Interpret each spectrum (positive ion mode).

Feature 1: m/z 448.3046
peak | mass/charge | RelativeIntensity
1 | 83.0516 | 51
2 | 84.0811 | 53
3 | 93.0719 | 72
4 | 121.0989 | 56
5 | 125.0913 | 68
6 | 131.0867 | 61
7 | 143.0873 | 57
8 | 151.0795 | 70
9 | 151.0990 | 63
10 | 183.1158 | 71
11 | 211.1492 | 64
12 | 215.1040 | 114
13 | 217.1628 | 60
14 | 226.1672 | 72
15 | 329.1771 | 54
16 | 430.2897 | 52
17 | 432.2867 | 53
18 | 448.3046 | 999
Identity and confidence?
Best ion formula, uncertain: C26H42NO5+. This scan alone may not settle the call. Retention time: 4.9 min.

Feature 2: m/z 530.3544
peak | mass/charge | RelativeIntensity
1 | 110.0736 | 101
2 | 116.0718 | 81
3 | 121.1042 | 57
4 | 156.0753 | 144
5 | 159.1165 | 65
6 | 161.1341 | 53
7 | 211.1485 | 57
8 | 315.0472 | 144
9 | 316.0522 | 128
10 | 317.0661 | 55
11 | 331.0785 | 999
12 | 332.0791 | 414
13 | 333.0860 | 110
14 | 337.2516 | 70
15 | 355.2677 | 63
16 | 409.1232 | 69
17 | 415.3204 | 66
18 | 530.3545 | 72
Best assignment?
Composition C30H48N3O5+; not identified further. This scan alone may not settle the call. Some main peaks are unassigned, so the spectrum may be mixed. Retention time: 4.9 min.

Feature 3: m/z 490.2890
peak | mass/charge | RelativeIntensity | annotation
1 | 86.0974 | 175 | C5H12N+
2 | 95.0887 | 72 | 
3 | 116.0717 | 230 | C5H10NO2+
4 | 149.0975 | 44 | C10H13O+
5 | 160.1234 | 37 | 
6 | 163.1085 | 33 | 
7 | 165.0903 | 55 | 
8 | 203.1524 | 35 | 
9 | 211.1514 | 37 | 
10 | 229.1553 | 48 | C11H21N2O3+
11 | 234.1469 | 999 | 
12 | 235.1523 | 138 | 
13 | 259.1634 | 44 | 
14 | 262.1426 | 146 | C15H20NO3+
15 | 263.1399 | 40 | 
16 | 356.2639 | 65 | 
17 | 371.2509 | 35 | 
18 | 411.2141 | 37 | 
Best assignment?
Best ion formula, uncertain: C26H40N3O6+. This scan alone may not settle the call. Retention time: 5.0 min.

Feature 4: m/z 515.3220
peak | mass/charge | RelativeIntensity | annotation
1 | 112.1134 | 248 | C7H14N+
2 | 116.0715 | 46 | C5H10NO2+
3 | 146.0960 | 158 | C10H12N+
4 | 151.0982 | 34 | 
5 | 159.1149 | 37 | 
6 | 188.0696 | 35 | 
7 | 231.1816 | 42 | C10H23N4O2+
8 | 259.1790 | 999 | 
9 | 260.1801 | 203 | 
10 | 261.1881 | 40 | 
11 | 287.1728 | 176 | C12H23N4O4+
12 | 288.1795 | 34 | 
13 | 337.2555 | 42 | C24H33O+ (loss of C4H10N4O4)
14 | 355.2669 | 47 | 
15 | 443.3173 | 48 | 
16 | 444.3216 | 39 | 
17 | 513.3293 | 38 | 
18 | 515.3240 | 42 | C28H43N4O5+ precursor
What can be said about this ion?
C28H43N4O5+; most likely C28H42N4O5 as [M+H]+. No structure assigned. Likely class: Carboxylic acids and derivatives. Retention time: 5.1 min.

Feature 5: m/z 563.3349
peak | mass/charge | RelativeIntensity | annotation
1 | 85.0279 | 138 | C4H5O2+
2 | 108.0101 | 68 | 
3 | 121.1051 | 184 | 
4 | 126.0248 | 262 | C5H6N2S+•
5 | 144.1032 | 133 | C7H14NO2+
6 | 147.1118 | 121 | C6H15N2O2+
7 | 162.1111 | 68 | 
8 | 163.1104 | 142 | 
9 | 181.0919 | 87 | C10H15NS+•
10 | 189.1079 | 89 | 
11 | 277.2119 | 259 | C13H29N2O4+
12 | 361.2365 | 69 | C17H33N2O6+
13 | 362.2969 | 70 | 
14 | 413.3130 | 122 | 
15 | 437.3300 | 100 | 
16 | 438.3218 | 555 | C25H44NO5+ (loss of C2H7NO3S)
17 | 439.3087 | 150 | 
18 | 563.3323 | 999 | C27H51N2O8S+ precursor
Identity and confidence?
Best ion formula, uncertain: C27H51N2O8S+. This scan alone may not settle the call. Retention time: 5.1 min.
Possible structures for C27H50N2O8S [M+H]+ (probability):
  C[N+](C)(C)CC(CC(=O)[O-])OC(=O)CCCCCCCC=CCCCCCCCC(=O)NCCS(=O)(=O)O (in silico) (0.11)
  something else (0.89)

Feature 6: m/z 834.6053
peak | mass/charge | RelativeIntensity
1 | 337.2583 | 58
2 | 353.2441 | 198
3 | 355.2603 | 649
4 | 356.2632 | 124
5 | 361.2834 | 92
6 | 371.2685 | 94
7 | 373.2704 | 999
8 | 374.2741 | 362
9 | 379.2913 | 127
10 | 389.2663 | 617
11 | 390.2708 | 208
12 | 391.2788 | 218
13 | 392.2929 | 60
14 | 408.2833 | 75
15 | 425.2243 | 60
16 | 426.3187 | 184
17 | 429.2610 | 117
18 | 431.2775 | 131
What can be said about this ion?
Best ion formula, uncertain: C48H84NO10+. Retention time: 5.1 min.

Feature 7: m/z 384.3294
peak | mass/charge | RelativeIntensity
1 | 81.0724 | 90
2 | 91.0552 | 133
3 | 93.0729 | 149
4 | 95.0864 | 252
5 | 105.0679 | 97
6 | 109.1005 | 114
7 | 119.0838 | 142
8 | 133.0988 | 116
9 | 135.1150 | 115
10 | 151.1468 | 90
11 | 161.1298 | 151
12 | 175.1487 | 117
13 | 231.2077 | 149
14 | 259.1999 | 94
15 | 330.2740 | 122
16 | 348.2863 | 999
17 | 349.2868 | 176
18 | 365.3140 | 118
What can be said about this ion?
By mass alone: 95.0864 C7H11+, 91.0552 C7H7+. Retention time: 5.1 min.

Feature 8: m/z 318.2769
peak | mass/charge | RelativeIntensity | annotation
1 | 81.0720 | 44 | 
2 | 91.0555 | 999 | C7H7+
3 | 92.0570 | 43 | 
4 | 102.0913 | 51 | C5H12NO+
5 | 105.0671 | 37 | 
6 | 121.1042 | 59 | 
7 | 135.0484 | 41 | 
8 | 135.1151 | 42 | 
9 | 146.0940 | 37 | 
10 | 147.1205 | 46 | 
11 | 200.1530 | 34 | 
12 | 218.1092 | 34 | 
13 | 226.1796 | 46 | 
14 | 226.2165 | 407 | C14H28NO+ (loss of C7H8)
15 | 228.2305 | 44 | 
16 | 318.2801 | 108 | C21H36NO+ precursor
Identity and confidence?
C21H36NO+; most likely C21H36NO as [M]+. No structure assigned. This scan alone may not settle the call. Retention time: 5.1 min.
Possible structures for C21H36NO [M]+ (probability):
  CC(=O)CCCCCCCCCC[N+](C)(C)Cc1ccccc1 (in silico) (0.21)
  something else (0.79)

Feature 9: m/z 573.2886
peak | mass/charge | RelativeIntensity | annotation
1 | 105.0671 | 80 | C3H9N2O2+
2 | 120.0829 | 136 | 
3 | 121.0850 | 68 | 
4 | 136.0730 | 65 | 
5 | 147.1175 | 109 | C11H15+
6 | 154.0549 | 68 | 
7 | 161.1334 | 72 | C12H17+
8 | 170.0838 | 149 | C11H10N2+•
9 | 204.1017 | 73 | C12H14NO2+
10 | 239.1392 | 109 | C12H19N2O3+
11 | 255.1720 | 111 | C13H23N2O3+
12 | 263.1400 | 188 | C14H19N2O3+
13 | 267.1356 | 101 | C13H19N2O4+
14 | 283.1632 | 999 | 
15 | 284.1651 | 205 | 
16 | 311.1558 | 162 | 
17 | 355.2551 | 97 | 
18 | 430.2183 | 65 | C19H32N3O8+ (loss of C10H9N)
Best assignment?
Best ion formula, uncertain: C29H41N4O8+. This scan alone may not settle the call. Retention time: 5.1 min.

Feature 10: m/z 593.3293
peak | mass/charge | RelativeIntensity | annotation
1 | 177.0518 | 121 | C5H9N2O5+
2 | 180.1001 | 456 | 
3 | 193.1136 | 80 | 
4 | 220.1013 | 111 | C15H12N2+•
5 | 221.1010 | 160 | 
6 | 291.1515 | 80 | C19H19N2O+
7 | 295.2174 | 94 | C20H27N2+
8 | 301.1017 | 104 | C24H13+
9 | 303.1684 | 161 | 
10 | 335.1416 | 139 | C20H19N2O3+
11 | 343.1613 | 999 | C14H23N4O6+
12 | 344.1698 | 329 | C14H24N4O6+•
13 | 345.1703 | 101 | 
14 | 355.2628 | 185 | C24H35O2+
15 | 470.2616 | 181 | 
16 | 507.2527 | 99 | 
17 | 591.3081 | 243 | 
18 | 593.3372 | 179 | C33H45N4O6+ precursor
Annotation?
Best ion formula, uncertain: C33H45N4O6+. Retention time: 5.1 min.
Possible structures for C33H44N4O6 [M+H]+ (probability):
  Urobilinogen, CCC1=C(C)C(Cc2[nH]c(Cc3[nH]c(CC4NC(=O)C(C)=C4CC)c(C)c3CCC(=O)O)c(CCC(=O)O)c2C)NC1=O (0.34)
  something else (0.66)

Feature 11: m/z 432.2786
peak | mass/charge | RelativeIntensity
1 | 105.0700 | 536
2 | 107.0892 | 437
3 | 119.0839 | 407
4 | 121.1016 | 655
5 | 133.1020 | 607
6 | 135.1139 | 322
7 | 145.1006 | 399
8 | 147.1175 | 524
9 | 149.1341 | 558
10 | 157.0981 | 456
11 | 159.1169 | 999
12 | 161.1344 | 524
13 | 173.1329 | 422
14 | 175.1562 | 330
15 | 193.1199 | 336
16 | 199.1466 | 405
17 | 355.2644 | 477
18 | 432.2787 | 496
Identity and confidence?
Best ion formula, uncertain: C18H42NO10+. This spectrum alone may not be enough to confirm it. Retention time: 5.2 min.

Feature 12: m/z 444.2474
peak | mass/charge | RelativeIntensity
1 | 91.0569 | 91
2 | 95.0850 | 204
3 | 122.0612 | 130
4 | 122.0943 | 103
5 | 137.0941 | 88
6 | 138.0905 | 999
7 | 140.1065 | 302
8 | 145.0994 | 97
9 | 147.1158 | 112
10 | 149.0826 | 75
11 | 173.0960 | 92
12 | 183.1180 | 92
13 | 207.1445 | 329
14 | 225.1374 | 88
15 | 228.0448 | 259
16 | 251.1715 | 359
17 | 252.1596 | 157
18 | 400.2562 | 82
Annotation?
By mass alone: 122.0612 C7H8NO+. Retention time: 5.2 min.

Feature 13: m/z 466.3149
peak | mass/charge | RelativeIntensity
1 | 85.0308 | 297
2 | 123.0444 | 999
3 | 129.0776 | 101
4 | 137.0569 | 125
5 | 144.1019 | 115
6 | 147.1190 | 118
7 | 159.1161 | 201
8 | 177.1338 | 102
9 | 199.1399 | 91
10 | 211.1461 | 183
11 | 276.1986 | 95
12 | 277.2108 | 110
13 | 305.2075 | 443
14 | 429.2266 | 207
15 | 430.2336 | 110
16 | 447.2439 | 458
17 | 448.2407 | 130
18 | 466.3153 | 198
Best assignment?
Best ion formula, uncertain: C26H44NO6+. Some main peaks are unassigned, so the spectrum may be mixed. Retention time: 5.2 min.

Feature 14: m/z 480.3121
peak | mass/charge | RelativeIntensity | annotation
1 | 143.0865 | 350 | C11H11+
2 | 158.0980 | 402 | 
3 | 159.1167 | 392 | C12H15+
4 | 175.1123 | 240 | C12H15O+
5 | 176.1072 | 445 | C11H14NO+
6 | 183.1157 | 261 | C14H15+
7 | 185.1319 | 235 | C14H17+
8 | 188.1429 | 320 | C13H18N+
9 | 209.1311 | 600 | 
10 | 211.1479 | 247 | C16H19+
11 | 225.1313 | 282 | C13H21OS+
12 | 227.1396 | 620 | 
13 | 235.1472 | 304 | C18H19+
14 | 253.1629 | 237 | C15H25OS+
15 | 317.2231 | 690 | 
16 | 335.2350 | 999 | C24H31O+ (loss of C3H15NO3S)
17 | 353.2422 | 421 | 
18 | 426.2827 | 370 | C27H40NOS+ (loss of 3 H2O)
Identity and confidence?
Best ion formula, uncertain: C27H46NO4S+. Retention time: 5.2 min.
Possible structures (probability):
  CSCCNC(=O)CCC(C)C1CCC2C3C(=O)CC4CC(O)CCC4(C)C3CC(O)C12C as [M+H]+ (0.07)
  C=C1C(=CC=C2CCCC3(C)C(C(C)CCS(=O)(=O)C(C)(C)C)=CCC23)CC(O)CC1O as [M+NH4]+ (0.05)
  something else (0.88)

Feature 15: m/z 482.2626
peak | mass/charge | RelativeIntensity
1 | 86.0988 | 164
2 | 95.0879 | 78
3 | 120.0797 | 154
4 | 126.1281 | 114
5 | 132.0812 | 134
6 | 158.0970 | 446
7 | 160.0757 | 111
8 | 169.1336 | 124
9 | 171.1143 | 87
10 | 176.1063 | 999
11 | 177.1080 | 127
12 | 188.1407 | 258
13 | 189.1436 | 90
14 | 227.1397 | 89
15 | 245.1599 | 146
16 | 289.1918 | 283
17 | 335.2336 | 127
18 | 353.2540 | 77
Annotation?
By mass alone: 158.0970 C11H12N+, 132.0812 C9H10N+, 126.1281 C8H16N+. Retention time: 5.3 min.

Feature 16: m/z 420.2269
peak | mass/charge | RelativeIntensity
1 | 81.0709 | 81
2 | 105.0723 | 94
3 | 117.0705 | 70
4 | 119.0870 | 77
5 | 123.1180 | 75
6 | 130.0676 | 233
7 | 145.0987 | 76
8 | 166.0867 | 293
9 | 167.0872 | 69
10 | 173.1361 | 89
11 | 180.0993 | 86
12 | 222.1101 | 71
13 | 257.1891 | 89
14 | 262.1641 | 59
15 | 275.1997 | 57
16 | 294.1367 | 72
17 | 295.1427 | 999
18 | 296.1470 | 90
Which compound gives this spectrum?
By mass alone: 123.1180 C9H15+, 117.0705 C9H9+, 81.0709 C6H9+. Retention time: 5.3 min.

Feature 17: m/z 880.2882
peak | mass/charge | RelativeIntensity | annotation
1 | 127.0365 | 95 | 
2 | 169.0507 | 100 | C8H9O4+
3 | 175.1469 | 80 | 
4 | 177.0539 | 999 | C10H9O3+
5 | 224.1704 | 89 | 
6 | 229.0724 | 174 | C10H13O6+
7 | 255.1714 | 84 | 
8 | 289.0912 | 85 | C12H17O8+
9 | 345.0923 | 168 | C25H13O2+
10 | 355.2586 | 221 | 
11 | 373.2733 | 234 | C24H37O3+
12 | 389.2751 | 105 | 
13 | 391.2166 | 89 | 
14 | 391.2815 | 101 | 
15 | 392.2842 | 80 | 
16 | 407.2213 | 119 | C26H31O4+
17 | 457.2425 | 88 | C23H37O9+
18 | 557.1609 | 306 | 
Best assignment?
Best ion formula, uncertain: C40H50NO21+. This scan alone may not settle the call. Retention time: 5.3 min.

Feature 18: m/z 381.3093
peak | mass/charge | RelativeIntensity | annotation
1 | 105.0717 | 173 | 
2 | 119.0846 | 166 | C9H11+
3 | 123.0805 | 262 | C8H11O+
4 | 131.0851 | 238 | C10H11+
5 | 135.0801 | 504 | C9H11O+
6 | 145.1002 | 210 | C11H13+
7 | 147.0796 | 210 | C10H11O+
8 | 151.0746 | 999 | C9H11O2+
9 | 163.0747 | 724 | C10H11O2+
10 | 165.0895 | 267 | 
11 | 175.1117 | 316 | C12H15O+
12 | 178.0843 | 165 | 
13 | 187.1095 | 213 | 
14 | 275.1962 | 252 | 
15 | 292.2215 | 165 | 
16 | 346.2711 | 575 | 
17 | 347.2727 | 177 | 
18 | 363.2997 | 210 | C22H39N2O2+ (loss of H2O)
Annotation?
Best ion formula, uncertain: C22H41N2O3+. Retention time: 5.3 min.

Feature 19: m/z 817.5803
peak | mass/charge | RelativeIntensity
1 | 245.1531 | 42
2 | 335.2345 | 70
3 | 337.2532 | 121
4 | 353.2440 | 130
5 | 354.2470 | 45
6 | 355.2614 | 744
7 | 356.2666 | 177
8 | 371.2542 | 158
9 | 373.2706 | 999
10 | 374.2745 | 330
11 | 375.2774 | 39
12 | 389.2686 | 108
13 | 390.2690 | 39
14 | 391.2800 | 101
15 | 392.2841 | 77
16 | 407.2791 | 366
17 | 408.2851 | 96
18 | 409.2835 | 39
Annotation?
Composition C48H81O10+; not identified further. This scan alone may not settle the call. Retention time: 5.4 min.

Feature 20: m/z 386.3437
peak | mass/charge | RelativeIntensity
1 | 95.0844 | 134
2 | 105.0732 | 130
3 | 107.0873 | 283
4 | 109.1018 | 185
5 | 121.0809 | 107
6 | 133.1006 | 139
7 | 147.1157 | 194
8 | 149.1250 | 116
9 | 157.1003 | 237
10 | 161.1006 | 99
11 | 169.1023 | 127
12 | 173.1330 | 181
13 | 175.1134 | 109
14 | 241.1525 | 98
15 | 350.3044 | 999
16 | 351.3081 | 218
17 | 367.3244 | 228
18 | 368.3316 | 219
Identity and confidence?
By mass alone: 173.1330 C13H17+, 169.1023 C13H13+, 109.1018 C8H13+. Retention time: 5.4 min.

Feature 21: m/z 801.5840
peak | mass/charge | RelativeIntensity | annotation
1 | 121.0624 | 43 | 
2 | 177.0551 | 88 | C10H9O3+
3 | 221.1474 | 45 | 
4 | 229.1566 | 65 | 
5 | 245.1539 | 86 | C16H21O2+
6 | 293.2079 | 61 | 
7 | 337.2489 | 106 | 
8 | 353.2487 | 82 | C24H33O2+
9 | 355.2620 | 999 | C24H35O2+
10 | 356.2650 | 319 | 
11 | 357.2703 | 310 | 
12 | 371.2606 | 102 | C24H35O3+
13 | 373.2718 | 694 | C24H37O3+
14 | 374.2757 | 167 | 
15 | 375.2741 | 51 | 
16 | 389.2690 | 62 | C24H37O4+
17 | 391.2837 | 111 | C24H39O4+
18 | 408.2734 | 53 | 
Annotation?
Best ion formula, uncertain: C48H81O9+. This scan alone may not settle the call. Retention time: 5.5 min.
Possible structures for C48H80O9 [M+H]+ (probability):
  CC(CCC(=O)O)C1CCC(C)C2C(O)CC3CC(OC(=O)CCC(C)C4CCC5C6C(O)CC7CC(O)CCC7(C)C6CC(O)C45C)CCC3(C)C2CC(O)C1 (0.11)
  something else (0.89)

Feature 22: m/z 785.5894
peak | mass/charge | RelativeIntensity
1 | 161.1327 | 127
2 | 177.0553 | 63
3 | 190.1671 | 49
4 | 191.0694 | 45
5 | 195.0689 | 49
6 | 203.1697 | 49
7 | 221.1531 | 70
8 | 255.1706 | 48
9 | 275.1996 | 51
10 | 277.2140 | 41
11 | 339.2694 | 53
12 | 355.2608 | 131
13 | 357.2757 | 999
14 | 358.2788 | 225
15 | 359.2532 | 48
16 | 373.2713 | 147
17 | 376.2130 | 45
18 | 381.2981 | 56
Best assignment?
Composition C48H81O8+; not identified further. This scan alone may not settle the call. Retention time: 5.5 min.

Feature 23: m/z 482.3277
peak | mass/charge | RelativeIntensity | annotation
1 | 159.1180 | 450 | C12H15+
2 | 161.1330 | 424 | C12H17+
3 | 171.1133 | 380 | 
4 | 174.0937 | 665 | C8H16NOS+
5 | 199.1459 | 621 | 
6 | 209.1316 | 999 | C16H17+
7 | 211.1482 | 478 | C16H19+
8 | 213.1619 | 852 | 
9 | 225.1600 | 362 | 
10 | 227.1416 | 693 | 
11 | 227.1800 | 397 | C17H23+
12 | 241.1963 | 577 | C18H25+
13 | 293.2250 | 391 | 
14 | 319.2413 | 717 | C24H31+ (loss of C3H17NO4S)
15 | 337.2510 | 994 | C24H33O+ (loss of C3H15NO3S)
16 | 338.2579 | 486 | 
17 | 428.2967 | 670 | C27H42NOS+ (loss of 3 H2O)
18 | 429.2975 | 428 | 
Identity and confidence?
[M+H]+ of C27H47NO4S; best candidate, uncertain: CSCCNC(=O)CCC(C)C1CCC2C3C(O)CC4CC(O)CCC4(C)C3CC(O)C12C. Retention time: 5.5 min.
Possible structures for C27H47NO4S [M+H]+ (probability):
  CSCCNC(=O)CCC(C)C1CCC2C3C(O)CC4CC(O)CCC4(C)C3CC(O)C12C (0.50)
  CSCCNC(=O)CCC(C)C1CCC2C3C(O)C(O)C4CC(O)CCC4(C)C3CCC12C (0.09)
  something else (0.41)

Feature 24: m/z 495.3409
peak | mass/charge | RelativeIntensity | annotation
1 | 84.0821 | 133 | C5H10N+
2 | 128.0718 | 107 | C6H10NO2+
3 | 130.0871 | 115 | C6H12NO2+
4 | 149.0969 | 613 | C10H13O+
5 | 150.0989 | 92 | 
6 | 183.1859 | 266 | C11H23N2+
7 | 189.1269 | 550 | C13H17O+
8 | 203.1431 | 129 | C14H19O+
9 | 255.1700 | 999 | C13H23N2O3+
10 | 256.1738 | 156 | 
11 | 263.0788 | 134 | C13H13NO5+•
12 | 309.0873 | 117 | 
13 | 320.2221 | 115 | C19H30NO3+ (loss of C8H17NO3)
14 | 432.3111 | 209 | C26H42NO4+ (loss of CH5NO2)
15 | 477.3311 | 351 | C27H45N2O5+ (loss of H2O)
16 | 478.3377 | 104 | C27H46N2O5+•
17 | 492.3311 | 113 | 
18 | 495.3437 | 441 | 
Identity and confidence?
Best ion formula, uncertain: C27H47N2O6+. Retention time: 5.5 min.

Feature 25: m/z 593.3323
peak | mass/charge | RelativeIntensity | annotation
1 | 180.1014 | 999 | C10H14NO2+
2 | 181.1036 | 128 | 
3 | 303.1681 | 396 | 
4 | 304.1711 | 67 | 
5 | 343.1658 | 135 | C19H23N2O4+
6 | 344.1695 | 76 | 
7 | 468.2479 | 63 | C26H34N3O5+ (loss of C7H11NO)
Which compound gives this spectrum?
[M+H]+ of C33H44N4O6; best candidate, uncertain: Urobilinogen, CCC1=C(C)C(Cc2[nH]c(Cc3[nH]c(CC4NC(=O)C(C)=C4CC)c(C)c3CCC(=O)O)c(CCC(=O)O)c2C)NC1=O. Retention time: 5.6 min.
Possible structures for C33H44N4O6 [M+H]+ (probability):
  Urobilinogen, CCC1=C(C)C(Cc2[nH]c(Cc3[nH]c(CC4NC(=O)C(C)=C4CC)c(C)c3CCC(=O)O)c(CCC(=O)O)c2C)NC1=O (0.65)
  CCC1=C(C)C(Cc2[nH]c(Cc3[nH]c(CC4NC(=O)C(CC)=C4C)c(C)c3CCC(=O)O)c(CCC(=O)O)c2C)NC1=O (0.06)
  something else (0.29)

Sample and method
Species: Mus musculus
Instrument: maXis 4G
Sample metadata: extract: methanol-water (7:3); material: feces; treatment: glycocholic acid gavage
Dataset: Bile acids gavage experiment
